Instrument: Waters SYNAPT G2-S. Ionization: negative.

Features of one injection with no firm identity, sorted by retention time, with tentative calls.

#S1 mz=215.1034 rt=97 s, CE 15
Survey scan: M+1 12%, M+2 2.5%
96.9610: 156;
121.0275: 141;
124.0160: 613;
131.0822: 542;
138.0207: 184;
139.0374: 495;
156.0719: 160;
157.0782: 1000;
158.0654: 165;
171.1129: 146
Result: Tentative composition C9H15N2O4-. Some main peaks are unassigned, so the spectrum may be mixed.

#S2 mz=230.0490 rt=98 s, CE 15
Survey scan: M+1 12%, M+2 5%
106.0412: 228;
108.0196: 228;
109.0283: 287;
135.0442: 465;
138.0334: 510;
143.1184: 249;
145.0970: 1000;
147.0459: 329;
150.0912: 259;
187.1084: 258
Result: C9H12NO4S-; most likely C9H13NO4S as [M-H]-. No structure assigned. Likely class: Organic sulfuric acids and derivatives. A better scan would help confirm this. Estimated probability 0.82.
Assigned peaks: m/z 109.0283 C6H5O2-; m/z 135.0442 C8H7O2- (loss of CH5NO2S); m/z 147.0459 C9H7O2- (loss of H5NO2S); m/z 150.0912 C9H12NO- (loss of SO3)
Possible structures for C9H13NO4S [M-H]- (probability): CN(C)Cc1cccc(OS(=O)(=O)O)c1 (in silico) 0.10; not listed 0.90

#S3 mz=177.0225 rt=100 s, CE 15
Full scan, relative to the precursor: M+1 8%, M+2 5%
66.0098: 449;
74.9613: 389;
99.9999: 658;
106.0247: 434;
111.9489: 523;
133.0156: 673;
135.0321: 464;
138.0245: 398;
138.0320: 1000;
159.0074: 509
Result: Formula: undetermined. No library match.

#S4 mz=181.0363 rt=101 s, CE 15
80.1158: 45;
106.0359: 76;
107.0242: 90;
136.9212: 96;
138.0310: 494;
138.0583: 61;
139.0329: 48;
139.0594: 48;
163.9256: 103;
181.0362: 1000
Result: C6H5N4O3-; most likely C6H6N4O3 as [M-H]-. No structure assigned. Estimated probability 0.73.
Assigned peaks: m/z 107.0242 C5H3N2O- (loss of CH2N2O2); m/z 138.0310 C5H4N3O2- (loss of HNCO); m/z 181.0362 precursor
Possible structures for C6H6N4O3 [M-H]- (probability): 1-methyluric acid, Cn1c(=O)[nH]c2[nH]c(=O)[nH]c2c1=O 0.08; NC(=O)Nc1ccncc1[N+](=O)[O-] (in silico) 0.03; not listed 0.89

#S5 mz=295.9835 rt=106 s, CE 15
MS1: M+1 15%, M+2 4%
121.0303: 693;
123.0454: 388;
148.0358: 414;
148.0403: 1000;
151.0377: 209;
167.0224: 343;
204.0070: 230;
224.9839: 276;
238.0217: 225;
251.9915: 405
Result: C9H7NNaO7S-; most likely C8H7NO5S as [M-H+HCOONa]-. No structure assigned. Another ion of the same compound would help confirm this. Estimated probability 0.88.
Assigned peaks: m/z 121.0303 C7H5O2-; m/z 123.0454 C7H7O2-; m/z 148.0403 C8H6NO2-; m/z 224.9839 C7H6NaO5S- (loss of C2HNO2)

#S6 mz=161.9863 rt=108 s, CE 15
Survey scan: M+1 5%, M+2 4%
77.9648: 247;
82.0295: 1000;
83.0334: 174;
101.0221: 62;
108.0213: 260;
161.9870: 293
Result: Tentatively Acesulfame, CC1=CC(=O)NS(=O)(=O)O1 or a related isomer (C4H5NO4S, [M-H]-). Estimated probability 0.67.
Assigned peaks: m/z 82.0295 C4H4NO- (loss of SO3); m/z 161.9870 precursor
Possible structures for C4H5NO4S [M-H]- (probability): Acesulfame, CC1=CC(=O)NS(=O)(=O)O1 0.21; not listed 0.79

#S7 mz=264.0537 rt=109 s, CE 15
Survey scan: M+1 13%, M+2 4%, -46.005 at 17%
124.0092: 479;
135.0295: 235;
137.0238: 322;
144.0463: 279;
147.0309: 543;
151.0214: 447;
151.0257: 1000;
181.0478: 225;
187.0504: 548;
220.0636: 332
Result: Tentative composition C12H10NO6-. A better scan would help confirm this.

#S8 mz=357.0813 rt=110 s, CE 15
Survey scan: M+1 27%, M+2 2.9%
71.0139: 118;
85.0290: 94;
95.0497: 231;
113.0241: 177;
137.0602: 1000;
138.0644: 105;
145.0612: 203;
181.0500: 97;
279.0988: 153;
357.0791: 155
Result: Tentative composition C15H17O10-. Estimated probability 0.54.
Assigned peaks: m/z 71.0139 C3H3O2-; m/z 85.0290 C4H5O2-; m/z 95.0497 C6H7O-; m/z 113.0241 C5H5O3-; m/z 137.0602 C8H9O2-; m/z 181.0500 C9H9O4-; m/z 357.0791 precursor

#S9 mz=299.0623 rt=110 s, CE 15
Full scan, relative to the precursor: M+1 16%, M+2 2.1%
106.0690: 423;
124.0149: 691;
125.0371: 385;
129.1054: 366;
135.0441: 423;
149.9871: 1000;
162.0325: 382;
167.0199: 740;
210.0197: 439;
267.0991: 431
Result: Tentative composition C10H11N4O7-. A better scan would help confirm this.

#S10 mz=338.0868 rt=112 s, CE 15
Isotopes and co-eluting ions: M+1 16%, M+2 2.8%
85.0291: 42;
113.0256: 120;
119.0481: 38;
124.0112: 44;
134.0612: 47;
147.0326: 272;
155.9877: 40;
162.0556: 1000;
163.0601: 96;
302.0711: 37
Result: C15H16NO8-; most likely C15H17NO8 as [M-H]-. No structure assigned. Estimated probability 0.75.
Assigned peaks: m/z 85.0291 C4H5O2-; m/z 113.0256 C5H5O3-; m/z 134.0612 C8H8NO-; m/z 162.0556 C9H8NO2-
Possible structures for C15H17NO8 [M-H]- (probability): CC1C(=O)Nc2ccc(OC3OC(C(=O)O)C(O)C(O)C3O)cc21 (in silico) 0.14; not listed 0.86

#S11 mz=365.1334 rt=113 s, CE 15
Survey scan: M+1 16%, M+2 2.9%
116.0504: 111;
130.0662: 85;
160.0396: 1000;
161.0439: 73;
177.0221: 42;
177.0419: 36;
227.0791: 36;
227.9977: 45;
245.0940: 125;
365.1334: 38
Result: [M-H]- of C17H22N2O7; probably Tryptophan 2-C-mannoside, NC(Cc1c(C2OC(CO)C(O)C(O)C2O)[nH]c2ccccc12)C(=O)O or a near isomer. A better scan would help confirm this. Estimated probability 0.70.
Assigned peaks: m/z 116.0504 C8H6N-; m/z 130.0662 C9H8N-; m/z 160.0396 C9H6NO2-; m/z 245.0940 C13H13N2O3-; m/z 365.1334 precursor
Possible structures for C17H22N2O7 [M-H]- (probability): Tryptophan 2-C-mannoside, NC(Cc1c(C2OC(CO)C(O)C(O)C2O)[nH]c2ccccc12)C(=O)O 0.07; O=C(O)C1Cc2c([nH]c3ccccc23)C(C(O)C(O)C(O)C(O)CO)N1 0.04; not listed 0.89

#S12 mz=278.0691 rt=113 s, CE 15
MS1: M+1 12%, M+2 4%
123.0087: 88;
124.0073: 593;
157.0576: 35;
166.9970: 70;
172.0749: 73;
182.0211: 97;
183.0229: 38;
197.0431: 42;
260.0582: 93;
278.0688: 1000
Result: C10H16NO6S-; most likely C10H17NO6S as [M-H]-. No structure assigned. Estimated probability 0.87.
Assigned peaks: m/z 124.0073 C2H6NO3S-; m/z 260.0582 C10H14NO5S- (loss of H2O); m/z 278.0688 precursor

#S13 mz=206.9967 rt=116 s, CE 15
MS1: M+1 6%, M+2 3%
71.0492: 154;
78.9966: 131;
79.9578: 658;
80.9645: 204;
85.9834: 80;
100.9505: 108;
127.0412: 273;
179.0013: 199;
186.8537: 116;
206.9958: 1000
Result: Tentative composition C6H7O6S-. Estimated probability 0.87.
Assigned peaks: m/z 71.0492 C4H7O-; m/z 80.9645 HO3S-; m/z 127.0412 C6H7O3- (loss of SO3); m/z 179.0013 C5H7O5S- (loss of CO); m/z 206.9958 precursor
Possible structures for C6H8O6S [M-H]- (probability): furaneol sulfate, CC1=C(OS(=O)(=O)O)C(=O)C(C)O1 0.13; 4.5-Dimethyl-3-hydroxy-2,5-dihydrofuran-2-one sulfate, CC1=C(OS(=O)(=O)O)C(=O)OC1C 0.04; not listed 0.83

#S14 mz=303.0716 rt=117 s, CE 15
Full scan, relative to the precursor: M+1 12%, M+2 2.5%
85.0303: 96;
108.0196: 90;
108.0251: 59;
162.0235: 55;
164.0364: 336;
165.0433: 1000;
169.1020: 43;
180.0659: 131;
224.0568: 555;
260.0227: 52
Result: Tentative composition C12H15O9-. A better scan would help confirm this. Some main peaks are unassigned, so the spectrum may be mixed.

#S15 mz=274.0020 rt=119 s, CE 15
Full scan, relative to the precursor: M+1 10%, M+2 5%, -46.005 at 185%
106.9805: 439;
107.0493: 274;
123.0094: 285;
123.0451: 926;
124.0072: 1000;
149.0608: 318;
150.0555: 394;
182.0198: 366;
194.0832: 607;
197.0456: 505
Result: Tentative composition C9H8NO7S-. A better scan would help confirm this.

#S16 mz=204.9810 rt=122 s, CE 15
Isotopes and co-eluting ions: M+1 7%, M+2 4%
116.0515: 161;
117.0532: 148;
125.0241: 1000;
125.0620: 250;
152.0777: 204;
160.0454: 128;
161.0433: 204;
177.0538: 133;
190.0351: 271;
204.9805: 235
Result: Tentative composition C6H5O6S-. Some main peaks are unassigned, so the spectrum may be mixed.

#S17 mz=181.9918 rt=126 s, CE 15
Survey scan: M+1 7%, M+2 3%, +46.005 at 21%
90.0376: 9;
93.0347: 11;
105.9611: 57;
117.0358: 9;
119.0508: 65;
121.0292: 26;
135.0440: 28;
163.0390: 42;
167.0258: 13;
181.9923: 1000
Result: Tentative composition C7H4NO3S-.

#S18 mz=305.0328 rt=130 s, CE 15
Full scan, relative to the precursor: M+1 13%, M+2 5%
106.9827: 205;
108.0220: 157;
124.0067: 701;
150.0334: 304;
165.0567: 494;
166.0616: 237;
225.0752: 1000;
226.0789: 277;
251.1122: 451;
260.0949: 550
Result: The ion is C11H13O8S-. A better scan would help confirm this.

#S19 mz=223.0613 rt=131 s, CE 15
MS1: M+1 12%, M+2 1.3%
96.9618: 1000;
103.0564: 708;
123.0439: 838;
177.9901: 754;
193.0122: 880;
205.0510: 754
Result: Tentative composition C11H11O5-.

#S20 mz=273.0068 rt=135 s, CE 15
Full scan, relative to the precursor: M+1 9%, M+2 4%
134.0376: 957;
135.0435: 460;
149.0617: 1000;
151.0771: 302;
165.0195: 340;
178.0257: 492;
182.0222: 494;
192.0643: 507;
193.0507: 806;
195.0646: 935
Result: C10H9O7S-; most likely C10H10O7S as [M-H]-. No structure assigned.

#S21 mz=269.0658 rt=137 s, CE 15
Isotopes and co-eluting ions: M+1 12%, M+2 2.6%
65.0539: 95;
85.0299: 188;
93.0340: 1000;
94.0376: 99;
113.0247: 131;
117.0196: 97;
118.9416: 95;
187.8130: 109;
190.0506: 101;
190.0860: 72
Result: Tentative composition C12H13O7-. Estimated probability 0.57.
Assigned peaks: m/z 85.0299 C4H5O2-; m/z 93.0340 C6H5O-; m/z 113.0247 C5H5O3-; m/z 117.0196 C4H5O4-

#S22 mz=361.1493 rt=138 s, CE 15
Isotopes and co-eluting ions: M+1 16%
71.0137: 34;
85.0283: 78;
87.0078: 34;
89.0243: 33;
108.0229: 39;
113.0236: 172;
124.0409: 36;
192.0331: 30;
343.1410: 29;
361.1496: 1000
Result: C16H25O9-; most likely C16H26O9 as [M-H]-. No structure assigned. Estimated probability 0.74.
Assigned peaks: m/z 71.0137 C3H3O2-; m/z 85.0283 C4H5O2-; m/z 87.0078 C3H3O3-; m/z 89.0243 C3H5O3-; m/z 113.0236 C5H5O3-; m/z 343.1410 C16H23O8- (loss of H2O); m/z 361.1496 precursor

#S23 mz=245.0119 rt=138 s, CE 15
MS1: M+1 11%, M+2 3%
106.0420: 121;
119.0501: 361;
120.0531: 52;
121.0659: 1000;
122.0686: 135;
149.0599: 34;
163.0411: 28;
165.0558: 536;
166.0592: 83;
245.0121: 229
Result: Likely 3-(3-Hydroxyphenyl)propionic acid sulfate, O=C(O)CCc1cccc(OS(=O)(=O)O)c1 (C9H10O6S, [M-H]-). Likely class: Phenylpropanoic acids. Estimated probability 0.81.
Assigned peaks: m/z 119.0501 C8H7O-; m/z 121.0659 C8H9O-; m/z 165.0558 C9H9O3- from *Oc1cccc(CCC(=O)O)c1; m/z 245.0121 precursor
Possible structures for C9H10O6S [M-H]- (probability): 3-(3-Hydroxyphenyl)propionic acid sulfate, O=C(O)CCc1cccc(OS(=O)(=O)O)c1 0.81; not listed 0.19

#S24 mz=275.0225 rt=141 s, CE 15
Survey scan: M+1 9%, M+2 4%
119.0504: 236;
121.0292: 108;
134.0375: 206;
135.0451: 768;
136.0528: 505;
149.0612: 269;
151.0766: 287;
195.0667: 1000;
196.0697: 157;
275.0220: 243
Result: [M-H]- of C10H12O7S; probably Dihydro-ferulic acid sulfate, COc1cc(CCC(=O)O)ccc1OS(=O)(=O)O or a near isomer. Likely class: Phenylpropanoic acids. Estimated probability 0.71.
Assigned peaks: m/z 119.0504 C8H7O-; m/z 121.0292 C7H5O2-; m/z 135.0451 C8H7O2-; m/z 149.0612 C9H9O2-; m/z 151.0766 C9H11O2-; m/z 195.0667 C10H11O4- (loss of SO3); m/z 275.0220 precursor
Possible structures for C10H12O7S [M-H]- (probability): Dihydro-ferulic acid sulfate, COc1cc(CCC(=O)O)ccc1OS(=O)(=O)O 0.24; COc1ccc(CCC(=O)O)cc1OS(=O)(=O)O 0.09; not listed 0.67

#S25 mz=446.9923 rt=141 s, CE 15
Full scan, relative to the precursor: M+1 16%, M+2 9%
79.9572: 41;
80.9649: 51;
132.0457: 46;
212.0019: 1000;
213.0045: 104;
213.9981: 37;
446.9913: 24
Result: Tentative formulas, best first: C13H11N4O10S2-, score 0.11. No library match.

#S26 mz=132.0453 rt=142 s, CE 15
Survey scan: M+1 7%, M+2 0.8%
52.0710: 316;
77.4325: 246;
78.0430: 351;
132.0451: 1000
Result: The ion is C8H6NO-. Another ion of the same compound would help confirm this.

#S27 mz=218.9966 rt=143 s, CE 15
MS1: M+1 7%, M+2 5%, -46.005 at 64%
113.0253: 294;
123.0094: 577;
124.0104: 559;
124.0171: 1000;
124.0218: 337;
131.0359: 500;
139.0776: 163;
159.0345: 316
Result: The ion is C7H7O6S-. Likely class: Organic sulfuric acids and derivatives. A better scan would help confirm this. Estimated probability 0.98.
Assigned peaks: m/z 113.0253 C5H5O3-; m/z 131.0359 C5H7O4- (loss of C2O2S)

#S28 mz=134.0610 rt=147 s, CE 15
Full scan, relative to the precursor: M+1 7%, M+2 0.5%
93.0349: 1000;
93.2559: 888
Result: Tentative composition C8H8NO-. A better scan would help confirm this. Estimated probability 0.75.
Assigned peaks: m/z 93.0349 C6H5O- (loss of C2H3N)

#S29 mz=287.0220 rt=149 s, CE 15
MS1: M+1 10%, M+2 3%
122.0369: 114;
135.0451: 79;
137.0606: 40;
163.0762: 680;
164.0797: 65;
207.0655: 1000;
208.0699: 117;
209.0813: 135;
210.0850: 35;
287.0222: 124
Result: C11H11O7S-; most likely C11H12O7S as [M-H]-. No structure assigned. Estimated probability 0.84.
Assigned peaks: m/z 135.0451 C8H7O2-; m/z 163.0762 C10H11O2-; m/z 207.0655 C11H11O4- (loss of SO3); m/z 287.0222 precursor
Possible structures for C11H12O7S [M-H]- (probability): O=C1CCC(Cc2ccc(O)c(OS(=O)(=O)O)c2)O1 0.06; O=C1CCC(Cc2ccc(OS(=O)(=O)O)c(O)c2)O1 0.05; not listed 0.89

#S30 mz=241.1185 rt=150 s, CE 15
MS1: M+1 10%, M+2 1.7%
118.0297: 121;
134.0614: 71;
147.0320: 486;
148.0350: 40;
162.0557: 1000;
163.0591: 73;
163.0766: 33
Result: C11H17N2O4-; most likely C11H18N2O4 as [M-H]-. No structure assigned. Likely class: Carboxylic acids and derivatives. A better scan would help confirm this. Estimated probability 0.93.
Assigned peaks: m/z 118.0297 C7H4NO-; m/z 134.0614 C8H8NO-; m/z 162.0557 C9H8NO2- (loss of C2H9NO2)
Possible structures for C11H18N2O4 [M-H]- (probability): CCC=CCC(=O)NC(CCC(N)=O)C(=O)O (in silico) 0.11; not listed 0.89

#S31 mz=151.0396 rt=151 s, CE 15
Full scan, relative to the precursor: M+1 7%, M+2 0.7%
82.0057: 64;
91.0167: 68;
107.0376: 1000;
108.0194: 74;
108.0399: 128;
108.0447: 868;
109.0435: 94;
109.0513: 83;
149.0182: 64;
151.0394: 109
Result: The ion is C8H7O3-. May be an in-source fragment. Some main peaks are unassigned, so the spectrum may be mixed.

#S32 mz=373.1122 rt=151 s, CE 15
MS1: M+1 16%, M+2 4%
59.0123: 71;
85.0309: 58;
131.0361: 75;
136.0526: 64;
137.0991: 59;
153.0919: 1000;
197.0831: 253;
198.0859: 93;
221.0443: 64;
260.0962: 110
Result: Tentative composition C16H21O10-. A better scan would help confirm this. Estimated probability 0.78.
Assigned peaks: m/z 85.0309 C4H5O2-; m/z 131.0361 C5H7O4-; m/z 153.0919 C9H13O2-; m/z 197.0831 C10H13O4-; m/z 221.0443 C11H9O5-

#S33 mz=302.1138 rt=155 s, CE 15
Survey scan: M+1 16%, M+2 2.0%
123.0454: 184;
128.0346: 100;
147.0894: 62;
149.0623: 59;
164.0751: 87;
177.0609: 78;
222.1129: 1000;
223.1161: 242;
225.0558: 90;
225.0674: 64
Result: Tentative composition C15H16N3O4-. A better scan would help confirm this.

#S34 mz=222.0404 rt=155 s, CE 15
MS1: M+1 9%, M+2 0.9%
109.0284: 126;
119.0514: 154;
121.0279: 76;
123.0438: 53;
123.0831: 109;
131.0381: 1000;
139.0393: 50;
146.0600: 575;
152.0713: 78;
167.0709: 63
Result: Tentative formulas, best first: C10H8NO5-, score 0.97. If right, neutral C10H9NO5, [M-H]-. Under C10H8NO5-: fragment formulas: 139.0393 C7H7O3-, 119.0514 C8H7O-, 109.0284 C6H5O2-. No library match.
